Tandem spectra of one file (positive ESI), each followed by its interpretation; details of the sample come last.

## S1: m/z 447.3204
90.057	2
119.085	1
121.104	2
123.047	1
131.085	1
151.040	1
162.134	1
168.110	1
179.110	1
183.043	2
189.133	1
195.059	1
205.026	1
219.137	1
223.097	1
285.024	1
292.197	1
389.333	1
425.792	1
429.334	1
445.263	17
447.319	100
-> Small ions: 131.085 C10H11+, 119.085 C9H11+. RT = 582 s

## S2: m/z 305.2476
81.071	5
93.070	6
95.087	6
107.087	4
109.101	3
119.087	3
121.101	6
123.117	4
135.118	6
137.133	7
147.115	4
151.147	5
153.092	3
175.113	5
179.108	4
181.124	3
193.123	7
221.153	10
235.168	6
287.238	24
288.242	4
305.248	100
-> C20H33O2+; most likely C20H32O2 as [M+H]+. No structure assigned. RT = 587 s

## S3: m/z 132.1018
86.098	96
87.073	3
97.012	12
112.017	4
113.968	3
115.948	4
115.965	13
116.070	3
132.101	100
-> The ion is C6H14NO2+. This scan alone may not settle the call. RT = 588 s

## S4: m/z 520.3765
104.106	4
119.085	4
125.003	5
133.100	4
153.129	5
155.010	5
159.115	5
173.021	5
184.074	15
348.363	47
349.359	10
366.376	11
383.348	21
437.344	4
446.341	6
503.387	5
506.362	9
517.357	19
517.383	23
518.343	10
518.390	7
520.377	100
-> Tentative composition C27H55NO6P+. This scan alone may not settle the call. RT = 588 s

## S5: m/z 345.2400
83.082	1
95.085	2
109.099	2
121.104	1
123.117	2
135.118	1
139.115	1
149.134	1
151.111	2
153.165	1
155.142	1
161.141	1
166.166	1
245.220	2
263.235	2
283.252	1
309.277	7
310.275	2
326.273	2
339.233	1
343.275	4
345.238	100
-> Small ions: 123.117 C9H15+. RT = 589 s

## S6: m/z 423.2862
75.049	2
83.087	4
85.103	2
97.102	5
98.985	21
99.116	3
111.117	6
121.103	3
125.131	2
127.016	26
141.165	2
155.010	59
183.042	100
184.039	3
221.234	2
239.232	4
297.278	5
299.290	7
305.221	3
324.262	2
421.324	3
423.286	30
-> Tentative composition C21H44O6P+. This scan alone may not settle the call. RT = 589 s.
Peak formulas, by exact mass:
- m/z 97.102 C7H13+
- m/z 98.985 H4O4P+
- m/z 111.117 C8H15+
- m/z 127.016 C2H8O4P+
- m/z 155.010 C3H8O5P+
- m/z 183.042 C5H12O5P+
- m/z 297.278 C19H37O2+
- m/z 423.286 C21H44O6P+ (precursor)
Ranked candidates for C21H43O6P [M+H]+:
- CCCCCCCCCCCCCCCC1OCC(COP(=O)(OC)OC)O1 (0.13)
- 2,3-dihydroxypropyl [(Z)-octadec-9-enyl] hydrogen phosphate, CCCCCCCCC=CCCCCCCCCOP(=O)(O)OCC(O)CO (0.03)
- not listed (0.84)

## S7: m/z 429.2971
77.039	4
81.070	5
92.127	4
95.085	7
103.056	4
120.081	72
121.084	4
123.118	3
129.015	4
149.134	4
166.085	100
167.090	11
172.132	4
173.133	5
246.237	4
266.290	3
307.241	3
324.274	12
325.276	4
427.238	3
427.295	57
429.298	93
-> Small ions: 120.081 C8H10N+, 95.085 C7H11+, 81.070 C6H9+. RT = 589 s

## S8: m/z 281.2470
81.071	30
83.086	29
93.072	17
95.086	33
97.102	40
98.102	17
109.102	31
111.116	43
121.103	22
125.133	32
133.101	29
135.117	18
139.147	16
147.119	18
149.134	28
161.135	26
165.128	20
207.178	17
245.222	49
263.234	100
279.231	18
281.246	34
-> The ion is C18H33O2+. This scan alone may not settle the call. RT = 590 s

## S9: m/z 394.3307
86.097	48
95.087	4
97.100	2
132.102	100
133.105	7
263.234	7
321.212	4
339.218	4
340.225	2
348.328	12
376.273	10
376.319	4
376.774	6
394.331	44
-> Tentatively the lipid FA 18:2 amide of leucine (C24H43NO3, [M+H]+). This scan alone may not settle the call. RT = 593 s.
Peak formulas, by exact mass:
- m/z 86.097 C5H12N+
- m/z 132.102 C6H14NO2+
- m/z 394.331 C24H44NO3+ (precursor)

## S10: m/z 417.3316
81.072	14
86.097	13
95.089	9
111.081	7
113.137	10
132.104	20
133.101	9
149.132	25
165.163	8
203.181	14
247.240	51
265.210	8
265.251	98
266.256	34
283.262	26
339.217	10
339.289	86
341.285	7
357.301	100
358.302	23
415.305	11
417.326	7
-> Small ions: 149.132 C11H17+. RT = 594 s

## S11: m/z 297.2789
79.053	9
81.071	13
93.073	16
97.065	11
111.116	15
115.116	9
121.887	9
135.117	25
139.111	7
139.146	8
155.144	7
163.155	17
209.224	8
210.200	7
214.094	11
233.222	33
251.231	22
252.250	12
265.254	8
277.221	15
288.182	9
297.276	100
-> Precursor loses CH4O to 265.254. Small ions: 155.144 C10H19O+, 97.065 C6H9O+. RT = 595 s

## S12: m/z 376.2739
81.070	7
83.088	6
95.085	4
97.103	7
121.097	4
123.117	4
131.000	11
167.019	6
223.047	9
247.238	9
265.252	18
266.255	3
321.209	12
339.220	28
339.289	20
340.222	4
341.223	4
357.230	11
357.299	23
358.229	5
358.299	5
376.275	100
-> Small ions: 123.117 C9H15+, 121.097 C4H13N2O2+, 81.070 C6H9+. RT = 595 s

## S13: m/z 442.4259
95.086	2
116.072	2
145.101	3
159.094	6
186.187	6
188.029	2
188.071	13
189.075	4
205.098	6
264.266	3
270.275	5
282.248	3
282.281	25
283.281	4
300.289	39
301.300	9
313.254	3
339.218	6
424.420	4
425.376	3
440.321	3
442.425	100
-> Tentative composition C27H56NO3+. This scan alone may not settle the call. RT = 596 s

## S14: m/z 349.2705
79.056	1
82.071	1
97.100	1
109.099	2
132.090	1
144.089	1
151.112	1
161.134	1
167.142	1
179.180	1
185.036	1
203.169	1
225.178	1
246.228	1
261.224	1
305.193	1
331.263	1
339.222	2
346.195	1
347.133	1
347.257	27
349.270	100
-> The ion is C20H38NaO3+. This ion alone may not settle the call. RT = 597 s

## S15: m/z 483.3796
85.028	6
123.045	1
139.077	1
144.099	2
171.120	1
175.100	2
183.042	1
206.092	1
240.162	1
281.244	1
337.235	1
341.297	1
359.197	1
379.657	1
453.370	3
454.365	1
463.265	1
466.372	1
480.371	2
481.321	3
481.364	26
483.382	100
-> Tentative composition C30H52NaO3+. This scan alone may not settle the call. RT = 598 s

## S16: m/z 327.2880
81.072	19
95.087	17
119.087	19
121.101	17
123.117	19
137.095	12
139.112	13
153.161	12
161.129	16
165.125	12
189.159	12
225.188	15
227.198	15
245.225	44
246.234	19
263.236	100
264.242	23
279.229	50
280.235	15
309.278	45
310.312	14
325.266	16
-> Tentative composition C20H39O3+. RT = 598 s

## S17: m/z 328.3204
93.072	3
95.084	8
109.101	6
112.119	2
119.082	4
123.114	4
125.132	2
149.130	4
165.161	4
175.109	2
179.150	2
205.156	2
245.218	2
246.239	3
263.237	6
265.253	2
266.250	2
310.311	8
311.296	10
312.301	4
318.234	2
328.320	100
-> The ion is C20H42NO2+. RT = 599 s

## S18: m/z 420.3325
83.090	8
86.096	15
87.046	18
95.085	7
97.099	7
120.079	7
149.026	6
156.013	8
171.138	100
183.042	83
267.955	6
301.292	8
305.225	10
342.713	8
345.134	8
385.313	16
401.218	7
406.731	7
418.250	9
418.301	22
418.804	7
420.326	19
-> Tentative composition C22H46NO6+. This scan alone may not settle the call. RT = 602 s

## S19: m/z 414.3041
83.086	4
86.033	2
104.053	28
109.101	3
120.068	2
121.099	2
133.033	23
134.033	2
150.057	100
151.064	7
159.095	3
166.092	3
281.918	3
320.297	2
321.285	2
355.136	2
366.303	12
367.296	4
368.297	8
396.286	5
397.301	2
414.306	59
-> The ion is C23H44NO3S+. This scan alone may not settle the call. RT = 603 s

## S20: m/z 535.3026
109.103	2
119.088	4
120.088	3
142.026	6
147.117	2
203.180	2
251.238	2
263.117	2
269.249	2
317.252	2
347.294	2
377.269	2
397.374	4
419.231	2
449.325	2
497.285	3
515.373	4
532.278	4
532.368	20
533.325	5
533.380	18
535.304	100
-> Small ions: 147.117 C11H15+. RT = 603 s

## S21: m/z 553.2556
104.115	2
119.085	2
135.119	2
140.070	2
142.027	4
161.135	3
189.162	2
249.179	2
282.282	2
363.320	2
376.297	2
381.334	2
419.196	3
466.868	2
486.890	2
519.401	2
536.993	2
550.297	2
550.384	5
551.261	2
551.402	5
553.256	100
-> Tentative composition C34H34N4NaO2+. This ion alone may not settle the call. RT = 604 s

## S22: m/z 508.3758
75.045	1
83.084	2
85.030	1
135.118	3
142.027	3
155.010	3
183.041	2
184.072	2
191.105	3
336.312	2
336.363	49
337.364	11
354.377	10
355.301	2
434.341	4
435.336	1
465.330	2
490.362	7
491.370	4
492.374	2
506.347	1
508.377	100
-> Likely the lipid LPE O-21:1 (C26H54NO6P, [M+H]+). RT = 606 s.
Peak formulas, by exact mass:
- m/z 142.027 C2H9NO4P+
- m/z 155.010 C3H8O5P+
- m/z 183.041 C5H12O5P+
- m/z 336.363 C23H46N+
- m/z 434.341 C23H49NO4P+
- m/z 508.377 C26H55NO6P+ (precursor)

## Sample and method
Species: Mus musculus
Instrument: maXis
Preparation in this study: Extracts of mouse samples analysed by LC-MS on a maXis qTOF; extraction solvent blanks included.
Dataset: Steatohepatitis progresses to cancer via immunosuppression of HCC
